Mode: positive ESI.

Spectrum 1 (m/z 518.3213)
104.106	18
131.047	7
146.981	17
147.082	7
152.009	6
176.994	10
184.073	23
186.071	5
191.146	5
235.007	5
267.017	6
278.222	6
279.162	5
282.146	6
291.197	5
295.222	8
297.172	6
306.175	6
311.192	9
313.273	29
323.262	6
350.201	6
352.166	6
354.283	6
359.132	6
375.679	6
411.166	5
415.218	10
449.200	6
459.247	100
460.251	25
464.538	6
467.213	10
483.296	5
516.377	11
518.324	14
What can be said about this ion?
A weak lead: LPC 16:0, C24H50NO7P, [M+Na]+. Retention 7.0 min.
Peak formulas, by exact mass: 518.324 = precursor; 459.247 = C21H41NaO7P+ loss of C3H9N; 415.218 = C19H37NaO6P+; 313.273 = C19H37O3+; 295.222 = C16H32NaO3+; 152.009 = CH8NNaO4P+; 146.981 = C2H5NaO4P+; 104.106 = C5H14NO+

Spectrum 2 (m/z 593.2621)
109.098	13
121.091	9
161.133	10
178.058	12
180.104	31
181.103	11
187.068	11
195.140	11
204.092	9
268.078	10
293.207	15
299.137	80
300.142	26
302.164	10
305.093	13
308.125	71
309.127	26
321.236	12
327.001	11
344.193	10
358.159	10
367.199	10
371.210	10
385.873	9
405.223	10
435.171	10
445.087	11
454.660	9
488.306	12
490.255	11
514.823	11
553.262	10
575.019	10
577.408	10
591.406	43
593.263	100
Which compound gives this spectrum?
Best ion formula, uncertain: C34H38N2NaO6+. A better scan would help confirm this. Retention 7.4 min.
Peak formulas, by exact mass: 593.263 = precursor; 308.125 = C17H19NNaO3+; 268.078 = C10H15NNaO6+; 187.068 = C5H12N2NaO4+; 161.133 = C12H17+

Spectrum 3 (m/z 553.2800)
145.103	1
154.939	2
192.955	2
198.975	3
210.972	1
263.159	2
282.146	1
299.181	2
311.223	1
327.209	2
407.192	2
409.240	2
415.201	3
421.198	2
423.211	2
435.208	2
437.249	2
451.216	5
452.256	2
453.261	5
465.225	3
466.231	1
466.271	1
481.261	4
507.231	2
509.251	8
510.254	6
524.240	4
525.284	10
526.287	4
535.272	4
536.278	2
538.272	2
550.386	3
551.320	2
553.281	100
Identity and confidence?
Precursor loses CO to 525.284. Ranked ion formulas (unconfirmed): C33H37N4O4+ (81% of fragment height). Retention 7.5 min.

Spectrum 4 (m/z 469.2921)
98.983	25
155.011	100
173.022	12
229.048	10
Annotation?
A weak lead: LPG O-16:1, C22H45O8P, [M+H]+. Retention 7.5 min.
Peak formulas, by exact mass: 155.011 = C3H8O5P+; 98.983 = H4O4P+

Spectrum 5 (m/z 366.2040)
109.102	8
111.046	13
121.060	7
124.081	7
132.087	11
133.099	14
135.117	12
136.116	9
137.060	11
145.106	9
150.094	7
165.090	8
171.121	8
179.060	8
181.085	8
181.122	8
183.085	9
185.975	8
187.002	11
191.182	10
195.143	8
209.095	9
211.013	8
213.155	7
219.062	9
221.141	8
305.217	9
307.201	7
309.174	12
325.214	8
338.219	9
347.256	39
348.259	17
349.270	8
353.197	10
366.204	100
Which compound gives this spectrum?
The ion is C21H29NNaO3+. Another ion of the same compound would help confirm this. Retention 7.6 min.

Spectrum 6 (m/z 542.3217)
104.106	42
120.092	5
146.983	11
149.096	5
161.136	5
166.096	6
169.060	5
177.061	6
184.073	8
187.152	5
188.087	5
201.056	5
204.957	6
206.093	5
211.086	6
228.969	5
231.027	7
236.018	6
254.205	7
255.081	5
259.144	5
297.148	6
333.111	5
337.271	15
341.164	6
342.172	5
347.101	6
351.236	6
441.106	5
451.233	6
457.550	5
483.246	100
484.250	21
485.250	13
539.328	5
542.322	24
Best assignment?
Likely the lipid LPC 18:2 (C26H50NO7P, [M+Na]+). Another ion of the same compound would help confirm this. Retention 6.8 min.
Peak formulas, by exact mass: 542.322 = precursor; 483.246 = C23H41NaO7P+ loss of C3H9N; 333.111 = C14H22O7P+; 297.148 = C19H21O3+; 201.056 = C12H9O3+; 188.087 = C6H15NNaO4+; 149.096 = C10H13O+; 146.983 = C4H4O4P+; 104.106 = C5H14NO+

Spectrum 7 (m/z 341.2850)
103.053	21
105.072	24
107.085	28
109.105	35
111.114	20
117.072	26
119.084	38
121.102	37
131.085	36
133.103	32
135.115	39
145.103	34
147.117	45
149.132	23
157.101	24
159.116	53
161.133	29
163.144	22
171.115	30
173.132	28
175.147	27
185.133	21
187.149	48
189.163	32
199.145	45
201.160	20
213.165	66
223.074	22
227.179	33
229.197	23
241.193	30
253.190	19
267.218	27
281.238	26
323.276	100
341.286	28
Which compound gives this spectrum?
C24H37O+; most likely C24H40O3 as [M+H-2H2O]+. No structure assigned. Class: Steroids and steroid derivatives. Retention 7.5 min.
Ranked candidates: CC(CCC=O)C1CCC2C3C(O)CC4CCCCC4(C)C3CC(O)C12C as [M+H-2H2O]+, p=0.06; CC(CCC=O)C1CCC2C3CCC4CC(=O)CCC4(C)C3CCC12C as [M+H-H2O]+, p=0.05; Lithocholic acid, CC(CCC(=O)O)C1CCC2C3CCC4CC(O)CCC4(C)C3CCC12C as [M+H-2H2O]+, p=0.04; CC(CCC=O)C1CCC2C3CC(O)C4CC(O)CCC4(C)C3CCC12C as [M+H-2H2O]+, p=0.03; something else, p=0.82
Peak formulas, by exact mass: 341.286 = precursor; 241.193 = C18H25+; 229.197 = C17H25+; 227.179 = C17H23+; 213.165 = C16H21+; 189.163 = C14H21+; 187.149 = C14H19+; 185.133 = C14H17+; 175.147 = C13H19+; 173.132 = C13H17+; 171.115 = C13H15+; 161.133 = C12H17+; 159.116 = C12H15+; 157.101 = C12H13+; 149.132 = C11H17+; 147.117 = C11H15+; 135.115 = C10H15+; 131.085 = C10H11+; 121.102 = C9H13+; 119.084 = C9H11+; 107.085 = C8H11+; 103.053 = C8H7+

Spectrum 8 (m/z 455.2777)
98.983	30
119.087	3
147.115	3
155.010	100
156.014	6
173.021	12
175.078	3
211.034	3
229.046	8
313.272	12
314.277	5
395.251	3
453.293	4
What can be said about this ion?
Best ion formula, uncertain: C26H40NaO5+. Another ion of the same compound would help confirm this. Retention 7.1 min.
Peak formulas, by exact mass: 313.272 = C19H37O3+; 229.046 = C11H10NaO4+; 173.021 = C8H6NaO3+

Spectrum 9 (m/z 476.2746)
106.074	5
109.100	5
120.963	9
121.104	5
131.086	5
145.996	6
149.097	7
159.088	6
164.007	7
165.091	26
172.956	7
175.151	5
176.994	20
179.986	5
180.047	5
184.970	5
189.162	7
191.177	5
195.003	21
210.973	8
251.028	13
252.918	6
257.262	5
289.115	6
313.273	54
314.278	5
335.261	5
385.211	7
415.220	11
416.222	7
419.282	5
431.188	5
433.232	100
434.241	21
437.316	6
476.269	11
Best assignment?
Likely the lipid LPE 16:0 (C21H44NO7P, [M+Na]+). Retention 7.0 min.
Peak formulas, by exact mass: 476.269 = precursor; 433.232 = C19H39NaO7P+ loss of C2H5N; 415.220 = C19H37NaO6P+ loss of C2H7NO; 385.211 = C18H35NaO5P+ loss of C3H9NO2; 313.273 = C19H37O3+; 289.115 = C11H23NaO5P+; 251.028 = C6H13NaO7P+; 165.091 = C10H13O2+; 164.007 = C2H8NNaO4P+; 149.097 = C10H13O+; 145.996 = C2H6NNaO3P+; 131.086 = C10H11+; 109.100 = C8H13+

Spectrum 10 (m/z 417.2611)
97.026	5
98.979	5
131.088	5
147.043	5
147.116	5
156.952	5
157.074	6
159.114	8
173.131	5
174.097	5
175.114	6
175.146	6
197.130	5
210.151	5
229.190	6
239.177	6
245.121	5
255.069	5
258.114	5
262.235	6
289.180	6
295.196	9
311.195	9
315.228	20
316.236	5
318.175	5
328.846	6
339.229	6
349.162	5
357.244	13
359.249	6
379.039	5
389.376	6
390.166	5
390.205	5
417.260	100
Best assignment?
Best ion formula, uncertain: C23H38NaO5+. Retention 7.1 min.

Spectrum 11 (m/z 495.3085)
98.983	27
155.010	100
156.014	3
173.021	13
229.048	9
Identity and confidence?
C24H48O8P+; most likely C24H47O8P as [M+H]+. No structure assigned. Class: Glycerophospholipids. Retention 7.8 min.
Peak formulas, by exact mass: 173.021 = C3H10O6P+; 155.010 = C3H8O5P+; 98.983 = H4O4P+

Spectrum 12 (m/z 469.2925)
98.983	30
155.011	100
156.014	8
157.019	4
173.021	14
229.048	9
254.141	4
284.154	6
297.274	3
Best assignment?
A weak lead: LPG O-16:1, C22H45O8P, [M+H]+. Retention 7.5 min.
Peak formulas, by exact mass: 155.011 = C3H8O5P+; 98.983 = H4O4P+

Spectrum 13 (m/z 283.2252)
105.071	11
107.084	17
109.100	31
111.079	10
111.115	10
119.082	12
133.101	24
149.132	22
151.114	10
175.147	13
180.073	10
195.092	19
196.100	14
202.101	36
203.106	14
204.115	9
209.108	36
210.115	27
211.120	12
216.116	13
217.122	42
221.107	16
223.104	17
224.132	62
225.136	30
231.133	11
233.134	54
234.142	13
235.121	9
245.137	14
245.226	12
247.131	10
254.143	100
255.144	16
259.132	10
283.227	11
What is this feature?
Small ions: 149.132 C11H17+. Retention 7.6 min.

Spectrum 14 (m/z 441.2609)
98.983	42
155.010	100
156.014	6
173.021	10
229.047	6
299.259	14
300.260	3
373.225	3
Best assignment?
Best ion formula, uncertain: C20H42O8P+. Retention 6.7 min.
Peak formulas, by exact mass: 299.259 = C18H35O3+; 173.021 = C3H10O6P+; 155.010 = C3H8O5P+; 98.983 = H4O4P+

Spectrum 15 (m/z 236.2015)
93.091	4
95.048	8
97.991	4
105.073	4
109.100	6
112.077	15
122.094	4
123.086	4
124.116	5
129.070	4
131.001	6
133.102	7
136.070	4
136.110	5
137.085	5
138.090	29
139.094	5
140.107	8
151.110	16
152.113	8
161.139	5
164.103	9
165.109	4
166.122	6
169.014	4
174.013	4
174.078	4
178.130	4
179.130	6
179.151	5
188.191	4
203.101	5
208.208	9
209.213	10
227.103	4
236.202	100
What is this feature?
Best ion formula, uncertain: C15H26NO+. Retention 7.1 min.

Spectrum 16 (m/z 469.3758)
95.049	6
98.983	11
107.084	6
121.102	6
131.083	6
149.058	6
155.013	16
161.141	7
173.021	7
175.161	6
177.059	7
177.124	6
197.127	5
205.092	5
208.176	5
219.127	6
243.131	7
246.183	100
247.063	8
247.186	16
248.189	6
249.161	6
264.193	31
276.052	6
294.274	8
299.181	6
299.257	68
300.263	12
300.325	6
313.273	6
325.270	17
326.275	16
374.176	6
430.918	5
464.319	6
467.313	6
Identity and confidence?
Small ions: 121.102 C9H13+. Retention 6.9 min.

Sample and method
Species: Homo sapiens
Mass spectrometer: maXis
Method: organic extract, maXis
Material: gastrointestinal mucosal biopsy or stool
Project: Human dataset
Keywords: Human, Gastrointestinal tract
MassIVE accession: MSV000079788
